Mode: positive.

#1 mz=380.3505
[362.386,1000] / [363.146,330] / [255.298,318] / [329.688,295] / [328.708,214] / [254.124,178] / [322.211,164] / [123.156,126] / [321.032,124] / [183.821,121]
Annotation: Ion formula probably C22H47NNaO2+. Another ion of the same compound would help confirm this. Much of the strong signal is not assigned to this ion. RT = 12.5 min

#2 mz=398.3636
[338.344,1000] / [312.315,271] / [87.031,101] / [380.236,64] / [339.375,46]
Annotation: Ion formula probably C24H48NO3+. A better scan would help confirm this. (p = 0.79). RT = 12.5 min.
Peak assignments: 338.344 C22H44NO+ (loss of C2H4O2)

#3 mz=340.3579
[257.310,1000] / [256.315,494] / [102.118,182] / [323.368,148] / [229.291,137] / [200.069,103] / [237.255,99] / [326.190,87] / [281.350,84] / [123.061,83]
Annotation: Ion formula probably C22H46NO+. A better scan would help confirm this. RT = 12.5 min

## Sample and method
Source: Homo sapiens
Acquired on: LTQ Orbitrap Velos
Treatment: viral protein orf9b plasmid
Material: cells
Time: 48 h
Strain: HEK293T
Study: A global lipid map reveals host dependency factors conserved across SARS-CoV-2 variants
